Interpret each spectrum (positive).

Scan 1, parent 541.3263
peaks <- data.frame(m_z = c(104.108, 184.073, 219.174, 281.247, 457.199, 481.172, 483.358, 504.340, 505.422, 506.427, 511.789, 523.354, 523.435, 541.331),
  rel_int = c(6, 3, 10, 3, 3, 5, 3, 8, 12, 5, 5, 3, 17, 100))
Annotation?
By mass alone: 104.108 C5H14NO+. No formula scored well. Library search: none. Eluted at 1.8 min.

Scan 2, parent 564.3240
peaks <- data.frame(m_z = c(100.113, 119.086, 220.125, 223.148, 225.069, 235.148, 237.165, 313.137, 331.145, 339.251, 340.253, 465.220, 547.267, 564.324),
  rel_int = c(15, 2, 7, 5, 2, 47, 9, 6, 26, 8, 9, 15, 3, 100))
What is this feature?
By mass alone: 100.113 C6H14N+. No formula scored well. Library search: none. Eluted at 1.8 min.

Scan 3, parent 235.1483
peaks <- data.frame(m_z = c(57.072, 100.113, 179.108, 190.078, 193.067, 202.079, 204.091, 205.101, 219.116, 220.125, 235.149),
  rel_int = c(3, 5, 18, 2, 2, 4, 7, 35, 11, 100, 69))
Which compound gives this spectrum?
Ion formula probably C18H19+. Estimated probability 0.70. Eluted at 1.9 min.

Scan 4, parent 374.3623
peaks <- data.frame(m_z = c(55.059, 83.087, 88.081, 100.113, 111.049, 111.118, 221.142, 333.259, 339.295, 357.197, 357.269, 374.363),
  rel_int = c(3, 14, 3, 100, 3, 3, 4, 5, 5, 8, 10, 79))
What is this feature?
Ion formula probably C22H48NO3+. This scan alone may not settle the call. Estimated probability 0.69. Eluted at 1.9 min.

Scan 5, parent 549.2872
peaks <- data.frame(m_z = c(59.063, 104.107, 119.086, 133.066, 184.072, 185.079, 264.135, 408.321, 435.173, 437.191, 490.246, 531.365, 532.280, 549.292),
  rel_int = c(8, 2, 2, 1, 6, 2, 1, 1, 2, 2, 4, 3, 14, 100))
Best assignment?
By mass alone: 119.086 C9H11+, 104.107 C5H14NO+. No formula scored well. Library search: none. Eluted at 1.9 min.

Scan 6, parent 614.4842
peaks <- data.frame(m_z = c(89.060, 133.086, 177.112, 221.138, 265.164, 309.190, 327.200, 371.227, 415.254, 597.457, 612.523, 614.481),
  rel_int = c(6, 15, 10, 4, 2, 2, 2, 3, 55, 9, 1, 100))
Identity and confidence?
Precursor loses NH3 to 597.457. Likely formula C31H64O10 ([M+NH4]+, ion C31H68NO10+). Estimated probability 0.85. Eluted at 1.9 min.
Structure candidates for C31H64O10 [M+NH4]+, most likely first: CCCCCCCCCCCCCOCCOCCOCCOCCOCCOCCOCCOCCOCCO: 0.05 | CCCCCCCC(CCCCC)OCCOCCOCCOCCOCCOCCOCCOCCOCCO: 0.05 | CCCCCCCCCCCC(C)OCCOCCOCCOCCOCCOCCOCCOCCOCCO (in silico): 0.03 | none of these: 0.87

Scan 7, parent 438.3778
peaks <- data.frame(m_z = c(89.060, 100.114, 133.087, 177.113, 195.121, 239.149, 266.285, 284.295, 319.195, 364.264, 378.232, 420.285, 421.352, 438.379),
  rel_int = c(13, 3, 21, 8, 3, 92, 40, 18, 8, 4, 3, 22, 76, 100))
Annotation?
Precursor loses NH3 to 421.352. Likely formula C23H48O6 ([M+NH4]+, ion C23H52NO6+). Likely class: Organooxygen compounds. This scan alone may not settle the call. Estimated probability 0.88. Eluted at 1.9 min.
Structure candidates for C23H48O6 [M+NH4]+, most likely first: 2-[2-[2-[2-(2-tridecoxyethoxy)ethoxy]ethoxy]ethoxy]ethanol, CCCCCCCCCCCCCOCCOCCOCCOCCOCCO: 0.41 | none of these: 0.59

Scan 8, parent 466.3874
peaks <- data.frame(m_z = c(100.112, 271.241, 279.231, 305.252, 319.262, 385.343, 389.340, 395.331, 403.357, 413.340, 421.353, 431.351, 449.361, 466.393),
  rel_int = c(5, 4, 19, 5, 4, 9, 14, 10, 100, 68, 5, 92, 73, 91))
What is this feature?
Precursor loses NH3 to 449.361, H2O + NH3 to 431.351. Formula candidates: C28H52NO4+ 0.86. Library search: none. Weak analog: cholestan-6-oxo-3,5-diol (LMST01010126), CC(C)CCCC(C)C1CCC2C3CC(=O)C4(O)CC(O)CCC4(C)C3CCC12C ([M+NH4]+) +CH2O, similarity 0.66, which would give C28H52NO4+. Eluted at 2.0 min.

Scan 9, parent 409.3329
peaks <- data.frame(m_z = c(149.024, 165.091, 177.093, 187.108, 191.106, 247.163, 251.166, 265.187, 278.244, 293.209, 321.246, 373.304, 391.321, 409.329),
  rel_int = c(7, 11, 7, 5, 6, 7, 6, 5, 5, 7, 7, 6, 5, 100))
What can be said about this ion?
Precursor loses H2O to 391.321. Ion formula probably C25H45O4+. This scan alone may not settle the call. Eluted at 2.0 min.

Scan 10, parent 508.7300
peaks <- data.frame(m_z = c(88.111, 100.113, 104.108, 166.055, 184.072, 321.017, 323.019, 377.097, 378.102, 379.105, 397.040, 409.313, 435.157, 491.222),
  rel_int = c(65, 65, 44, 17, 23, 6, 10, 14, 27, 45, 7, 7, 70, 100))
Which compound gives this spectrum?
By mass alone: 100.113 C6H14N+, 88.111 C5H14N+. No formula scored well. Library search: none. Eluted at 2.0 min.

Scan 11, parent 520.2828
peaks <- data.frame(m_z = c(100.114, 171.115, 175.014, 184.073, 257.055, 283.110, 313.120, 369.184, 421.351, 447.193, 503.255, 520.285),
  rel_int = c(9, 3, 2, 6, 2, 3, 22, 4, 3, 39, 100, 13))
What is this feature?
Formula candidates: C30H38N3O5+ 0.09. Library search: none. Eluted at 2.0 min.

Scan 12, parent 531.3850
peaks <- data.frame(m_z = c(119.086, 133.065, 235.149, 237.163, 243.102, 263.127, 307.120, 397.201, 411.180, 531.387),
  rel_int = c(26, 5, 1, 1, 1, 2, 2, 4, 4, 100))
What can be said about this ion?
Likely formula C27H56O8 ([M+Na]+, ion C27H56NaO8+). Likely class: Organooxygen compounds. This ion alone may not settle the call. Estimated probability 0.83. Eluted at 2.0 min.

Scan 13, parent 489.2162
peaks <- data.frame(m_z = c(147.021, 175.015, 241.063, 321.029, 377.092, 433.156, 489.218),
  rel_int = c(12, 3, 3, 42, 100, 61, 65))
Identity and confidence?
Precursor loses C4H8 to 433.156. Ion formula probably C23H39O7P2+. This ion alone may not settle the call. Estimated probability 0.80. Eluted at 2.0 min.

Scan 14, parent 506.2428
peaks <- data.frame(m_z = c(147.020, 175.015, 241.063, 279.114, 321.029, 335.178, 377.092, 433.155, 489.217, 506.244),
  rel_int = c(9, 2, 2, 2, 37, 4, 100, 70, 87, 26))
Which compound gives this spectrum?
Precursor loses NH3 to 489.217. Likely formula C23H38O7P2 ([M+NH4]+, ion C23H42NO7P2+). Estimated probability 0.81. Eluted at 2.0 min.
Structure candidates for C23H38O7P2 [M+NH4]+, most likely first: CC(C)(C)c1cc(C(C)(C)C)c(OP2OCC3(CO2)COP(=O)(O)OC3)c(C(C)(C)C)c1 (in silico): 0.18 | none of these: 0.82

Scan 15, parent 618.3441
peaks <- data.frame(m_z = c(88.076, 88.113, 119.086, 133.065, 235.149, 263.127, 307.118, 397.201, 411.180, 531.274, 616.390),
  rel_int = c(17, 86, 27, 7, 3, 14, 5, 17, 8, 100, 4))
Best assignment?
By mass alone: 119.086 C9H11+, 88.076 C4H10NO+. No formula scored well. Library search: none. Eluted at 2.1 min.

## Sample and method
Sample origin: Homo sapiens
Material: plasma
Treatment: peak exercise
Method: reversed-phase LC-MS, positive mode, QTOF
Clinical group: healthy control
Title: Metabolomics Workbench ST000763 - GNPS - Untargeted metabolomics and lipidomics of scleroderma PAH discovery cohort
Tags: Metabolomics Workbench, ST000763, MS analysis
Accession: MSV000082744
